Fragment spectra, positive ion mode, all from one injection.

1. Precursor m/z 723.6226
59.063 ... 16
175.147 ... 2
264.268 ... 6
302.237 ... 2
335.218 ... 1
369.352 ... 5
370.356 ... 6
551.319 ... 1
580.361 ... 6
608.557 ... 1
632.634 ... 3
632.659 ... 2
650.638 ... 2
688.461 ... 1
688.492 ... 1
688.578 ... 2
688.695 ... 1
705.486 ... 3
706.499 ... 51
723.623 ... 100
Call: Tentative composition C43H83N2O6+. This ion alone may not settle the call. Retention time: 537 s.

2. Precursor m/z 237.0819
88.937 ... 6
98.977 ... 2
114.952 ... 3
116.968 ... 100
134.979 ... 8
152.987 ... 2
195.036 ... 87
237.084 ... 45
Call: Probably not a sample metabolite as such: calcium adduct ion, CaC8H21O3S+. Retention time: 517 s.

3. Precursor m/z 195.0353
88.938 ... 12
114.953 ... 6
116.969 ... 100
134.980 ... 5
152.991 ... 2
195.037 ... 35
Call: Likely inorganic or metal-containing ion. Retention time: 520 s.

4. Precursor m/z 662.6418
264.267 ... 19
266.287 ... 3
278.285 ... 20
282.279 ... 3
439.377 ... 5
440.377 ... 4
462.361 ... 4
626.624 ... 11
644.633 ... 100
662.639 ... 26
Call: A weak lead: Cer 43:2;O2, C43H83NO3, [M+H]+. Retention time: 523 s.
Annotated peaks: 662.639 precursor | 644.633 C43H82NO2+ | 626.624 C43H80NO+ | 278.285 C19H36N+ | 264.267 C18H34N+

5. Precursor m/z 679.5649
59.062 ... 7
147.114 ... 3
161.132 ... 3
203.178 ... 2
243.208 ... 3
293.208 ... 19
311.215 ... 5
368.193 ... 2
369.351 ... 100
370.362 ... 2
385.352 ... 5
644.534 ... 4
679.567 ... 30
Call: Tentative composition C45H75O4+. Class: Steroids and steroid derivatives. This scan alone may not settle the call. Retention time: 530 s.
Annotated peaks: 679.567 precursor | 369.351 C27H45+

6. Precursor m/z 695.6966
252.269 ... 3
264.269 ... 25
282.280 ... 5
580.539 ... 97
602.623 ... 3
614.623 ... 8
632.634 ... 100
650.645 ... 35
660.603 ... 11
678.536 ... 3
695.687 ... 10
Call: Tentative composition C44H91N2O3+. Retention time: 541 s.
Annotated peaks: 650.645 C42H84NO3+ | 632.634 C42H82NO2+ | 614.623 C42H80NO+ | 282.280 C18H36NO+ | 264.269 C18H34N+

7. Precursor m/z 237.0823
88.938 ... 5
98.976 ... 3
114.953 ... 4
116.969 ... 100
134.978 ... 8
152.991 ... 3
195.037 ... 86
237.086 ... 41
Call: Probably not a sample metabolite as such: calcium adduct ion, CaC8H21O3S+. Retention time: 548 s.

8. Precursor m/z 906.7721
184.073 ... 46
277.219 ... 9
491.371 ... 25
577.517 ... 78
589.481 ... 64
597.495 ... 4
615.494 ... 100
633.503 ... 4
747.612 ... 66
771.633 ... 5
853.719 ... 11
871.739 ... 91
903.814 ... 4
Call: Mass differences fit H2O + NH3 to 871.739. No formula scored well. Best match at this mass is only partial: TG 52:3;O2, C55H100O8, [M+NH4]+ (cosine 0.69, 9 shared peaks). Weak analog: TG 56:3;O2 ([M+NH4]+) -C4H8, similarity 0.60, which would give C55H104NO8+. Retention time: 532 s.

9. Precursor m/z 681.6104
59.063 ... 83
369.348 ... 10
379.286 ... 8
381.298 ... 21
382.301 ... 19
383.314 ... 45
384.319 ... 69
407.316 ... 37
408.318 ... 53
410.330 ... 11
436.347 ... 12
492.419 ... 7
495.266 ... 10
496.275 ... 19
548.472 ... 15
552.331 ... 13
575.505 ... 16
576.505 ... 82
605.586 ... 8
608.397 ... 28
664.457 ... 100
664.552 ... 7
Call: Tentative composition C41H81N2O5+. This scan alone may not settle the call. Retention time: 515 s.

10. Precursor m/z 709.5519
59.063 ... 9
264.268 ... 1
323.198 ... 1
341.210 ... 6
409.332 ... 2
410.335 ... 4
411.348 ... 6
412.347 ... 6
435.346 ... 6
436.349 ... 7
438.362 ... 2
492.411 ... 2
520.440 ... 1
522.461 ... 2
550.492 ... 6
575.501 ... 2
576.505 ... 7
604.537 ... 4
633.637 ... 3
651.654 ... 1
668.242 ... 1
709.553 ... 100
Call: The ion is C47H74NaO3+. This ion alone may not settle the call. Retention time: 541 s.

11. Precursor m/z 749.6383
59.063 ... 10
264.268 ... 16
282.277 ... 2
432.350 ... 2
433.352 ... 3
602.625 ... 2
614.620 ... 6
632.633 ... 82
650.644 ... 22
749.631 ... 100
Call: Ranked ion formulas (unconfirmed): C45H85N2O6+ 0.23. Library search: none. Retention time: 537 s.

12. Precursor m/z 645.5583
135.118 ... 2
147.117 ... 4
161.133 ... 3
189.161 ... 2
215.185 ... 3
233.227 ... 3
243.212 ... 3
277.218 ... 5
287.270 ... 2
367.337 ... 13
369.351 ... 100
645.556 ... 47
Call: A weak lead: CE 18:4, C45H72O2, [M+H]+. Retention time: 548 s.
Annotated peaks: 645.556 precursor | 369.351 C27H45+ | 367.337 C27H43+ | 277.218 C18H29O2+

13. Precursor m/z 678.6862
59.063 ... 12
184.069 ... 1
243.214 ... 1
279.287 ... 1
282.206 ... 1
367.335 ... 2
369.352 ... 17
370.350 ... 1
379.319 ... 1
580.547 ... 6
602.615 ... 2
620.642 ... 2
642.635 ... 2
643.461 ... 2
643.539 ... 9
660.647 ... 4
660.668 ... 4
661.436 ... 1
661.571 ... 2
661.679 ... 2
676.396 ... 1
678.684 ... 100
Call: Likely inorganic or metal-containing ion. This scan alone may not settle the call. Retention time: 533 s.

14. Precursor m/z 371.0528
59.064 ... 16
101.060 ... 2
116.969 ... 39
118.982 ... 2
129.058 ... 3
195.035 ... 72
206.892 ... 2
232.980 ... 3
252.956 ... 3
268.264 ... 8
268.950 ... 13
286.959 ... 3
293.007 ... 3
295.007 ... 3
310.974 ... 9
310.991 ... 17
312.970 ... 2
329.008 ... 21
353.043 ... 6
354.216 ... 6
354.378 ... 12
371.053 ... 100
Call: Likely metal adduct ion. This scan alone may not settle the call. Retention time: 518 s.

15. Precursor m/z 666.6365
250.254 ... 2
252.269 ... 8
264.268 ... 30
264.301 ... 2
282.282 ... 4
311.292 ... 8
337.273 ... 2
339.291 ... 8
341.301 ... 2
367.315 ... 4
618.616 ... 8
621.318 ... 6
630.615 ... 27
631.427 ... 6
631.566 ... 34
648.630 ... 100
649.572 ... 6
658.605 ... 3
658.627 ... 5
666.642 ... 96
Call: Mass differences fit H2O to 648.630, 2 H2O to 630.615. No formula scored well. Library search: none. Retention time: 526 s.

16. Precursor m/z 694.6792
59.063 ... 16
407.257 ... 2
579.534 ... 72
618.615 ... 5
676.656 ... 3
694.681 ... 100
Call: Likely inorganic or metal-containing ion. Retention time: 524 s.

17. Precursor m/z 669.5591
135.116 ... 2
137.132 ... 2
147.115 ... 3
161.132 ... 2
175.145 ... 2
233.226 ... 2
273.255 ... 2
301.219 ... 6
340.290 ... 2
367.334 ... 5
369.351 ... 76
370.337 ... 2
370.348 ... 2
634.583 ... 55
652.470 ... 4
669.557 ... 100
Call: Tentative composition C47H73O2+. Retention time: 541 s.
Ranked candidates for C47H72O2 [M+H]+: CC(C=CC1=C(C)CCCC1(C)C)=CC=CC(C)=CC(=O)OC1CCC2(C)C(=CCC3C4CC(C(C)CCCC(C)C)CC4(C)CCC32)C1 (0.30) | CC(C=CC1=C(C)CCCC1(C)C)=CC=CC(C)=CC(=O)OC1CCC2(C)C(=CCC3C2CCC2(C)C(C(C)CCCC(C)C)CCC32)C1 (0.19) | not listed (0.51)
Annotated peaks: 669.557 precursor | 369.351 C27H45+ | 367.334 C27H43+

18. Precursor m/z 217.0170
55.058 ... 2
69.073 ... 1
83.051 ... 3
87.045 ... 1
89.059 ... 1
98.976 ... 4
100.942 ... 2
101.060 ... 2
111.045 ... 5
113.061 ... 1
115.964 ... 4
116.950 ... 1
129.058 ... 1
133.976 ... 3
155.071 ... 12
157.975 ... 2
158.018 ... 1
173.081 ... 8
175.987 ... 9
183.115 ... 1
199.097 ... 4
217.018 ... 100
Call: Small ions: 113.061 C6H9O2+, 111.045 C6H7O2+. No formula scored well. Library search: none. Retention time: 535 s.

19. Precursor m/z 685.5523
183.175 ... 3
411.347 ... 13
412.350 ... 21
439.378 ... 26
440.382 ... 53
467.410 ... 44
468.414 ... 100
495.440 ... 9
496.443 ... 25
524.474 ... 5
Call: The ion is C45H74NaO3+. This ion alone may not settle the call. Much of the strong signal is not assigned to this ion. Retention time: 549 s.

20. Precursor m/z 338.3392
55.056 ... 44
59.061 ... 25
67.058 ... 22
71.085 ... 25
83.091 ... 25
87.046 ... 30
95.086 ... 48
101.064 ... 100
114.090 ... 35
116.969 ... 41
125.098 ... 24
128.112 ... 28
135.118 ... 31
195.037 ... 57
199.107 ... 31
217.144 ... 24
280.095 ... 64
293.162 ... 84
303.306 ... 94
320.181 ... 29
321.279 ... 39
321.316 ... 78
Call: Small ions: 135.118 C10H15+, 95.086 C7H11+, 71.085 C5H11+, 59.061 C2H7N2+. No formula scored well. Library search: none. Retention time: 512 s.

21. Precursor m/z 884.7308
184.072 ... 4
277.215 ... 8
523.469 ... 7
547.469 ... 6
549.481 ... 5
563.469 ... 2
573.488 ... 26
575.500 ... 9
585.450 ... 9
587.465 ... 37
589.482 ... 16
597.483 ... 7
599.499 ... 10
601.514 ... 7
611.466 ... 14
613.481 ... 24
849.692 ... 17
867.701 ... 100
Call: The ion is C55H98NO7+. Class: Glycerolipids. Retention time: 539 s.
Annotated peaks: 849.692 C55H93O6+ | 613.481 C39H65O5+ | 611.466 C39H63O5+ | 589.482 C37H65O5+ | 587.465 C37H63O5+ | 585.450 C37H61O5+ | 573.488 C37H65O4+ | 277.215 C18H29O2+

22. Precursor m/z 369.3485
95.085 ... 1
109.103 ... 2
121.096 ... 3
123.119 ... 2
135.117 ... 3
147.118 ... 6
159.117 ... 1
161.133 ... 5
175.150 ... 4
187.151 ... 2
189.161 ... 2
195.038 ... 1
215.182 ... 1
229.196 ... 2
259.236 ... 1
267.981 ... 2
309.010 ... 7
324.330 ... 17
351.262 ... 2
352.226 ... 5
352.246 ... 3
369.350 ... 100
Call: Tentative composition C27H45+. This scan alone may not settle the call. Retention time: 518 s.

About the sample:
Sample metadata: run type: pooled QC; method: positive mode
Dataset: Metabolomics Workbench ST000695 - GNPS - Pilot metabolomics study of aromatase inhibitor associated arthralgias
